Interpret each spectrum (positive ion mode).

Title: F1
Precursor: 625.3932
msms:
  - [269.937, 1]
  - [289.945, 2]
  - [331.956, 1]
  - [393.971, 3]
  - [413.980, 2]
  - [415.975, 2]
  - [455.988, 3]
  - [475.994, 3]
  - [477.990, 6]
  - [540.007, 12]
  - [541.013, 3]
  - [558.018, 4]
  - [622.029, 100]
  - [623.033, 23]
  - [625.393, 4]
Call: Ion formula probably C34H57O10+. The call may need more than this one scan. Some main peaks are unassigned, so the spectrum may be mixed. Retention time: 403 s.

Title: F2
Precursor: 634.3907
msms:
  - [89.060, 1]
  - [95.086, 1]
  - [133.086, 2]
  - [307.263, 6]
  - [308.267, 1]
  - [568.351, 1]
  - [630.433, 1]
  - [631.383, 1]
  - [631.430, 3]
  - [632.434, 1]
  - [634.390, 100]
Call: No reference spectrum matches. No formula scored well. Small ions: 133.086 C6H13O3+, 89.060 C4H9O2+. Retention time: 407 s.

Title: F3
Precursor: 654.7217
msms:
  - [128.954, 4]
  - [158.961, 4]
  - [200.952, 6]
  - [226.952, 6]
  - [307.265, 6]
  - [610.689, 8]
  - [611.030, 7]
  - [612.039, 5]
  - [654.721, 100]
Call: Likely inorganic or metal-containing ion. Retention time: 446 s.

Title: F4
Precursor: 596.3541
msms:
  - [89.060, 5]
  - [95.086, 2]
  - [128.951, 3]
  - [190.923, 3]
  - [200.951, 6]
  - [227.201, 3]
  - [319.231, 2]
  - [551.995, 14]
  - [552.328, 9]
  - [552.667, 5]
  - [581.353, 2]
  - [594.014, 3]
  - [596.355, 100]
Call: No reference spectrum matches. No formula scored well. Small ions: 95.086 C7H11+, 89.060 C4H9O2+. Retention time: 450 s.

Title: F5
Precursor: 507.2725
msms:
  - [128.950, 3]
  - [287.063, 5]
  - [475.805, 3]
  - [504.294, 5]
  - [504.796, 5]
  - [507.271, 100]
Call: Ion formula C29H40NaO6+; adduct and structure open. Another ion of the same compound would help confirm this. Retention time: 456 s.

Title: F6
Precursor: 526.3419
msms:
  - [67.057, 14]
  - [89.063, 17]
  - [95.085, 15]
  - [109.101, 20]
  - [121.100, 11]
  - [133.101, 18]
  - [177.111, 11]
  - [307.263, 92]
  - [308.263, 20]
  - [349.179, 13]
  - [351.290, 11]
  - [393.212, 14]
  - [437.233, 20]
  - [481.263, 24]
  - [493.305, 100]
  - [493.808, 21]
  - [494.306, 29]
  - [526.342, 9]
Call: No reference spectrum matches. No formula scored well. Small ions: 133.101 C10H13+, 109.101 C8H13+, 95.085 C7H11+. Retention time: 472 s.

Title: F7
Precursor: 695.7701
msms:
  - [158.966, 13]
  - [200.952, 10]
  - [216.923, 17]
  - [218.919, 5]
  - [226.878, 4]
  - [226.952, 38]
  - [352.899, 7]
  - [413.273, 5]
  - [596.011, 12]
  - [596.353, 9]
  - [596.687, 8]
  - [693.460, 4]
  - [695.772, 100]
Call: Likely inorganic or metal-containing ion. Retention time: 544 s.

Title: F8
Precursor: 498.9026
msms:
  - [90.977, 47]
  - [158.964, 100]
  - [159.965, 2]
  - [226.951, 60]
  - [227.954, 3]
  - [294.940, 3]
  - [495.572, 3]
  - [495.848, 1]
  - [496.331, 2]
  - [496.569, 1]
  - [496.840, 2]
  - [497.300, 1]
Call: Reads as salt cluster ion (C7H3O10F6Na6+). Retention time: 685 s.

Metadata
Source given for the study: Marine Sediment
MS platform: impact
This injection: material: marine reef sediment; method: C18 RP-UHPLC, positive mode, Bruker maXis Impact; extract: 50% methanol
Dataset: SEED Sediment Samples Dec 2018
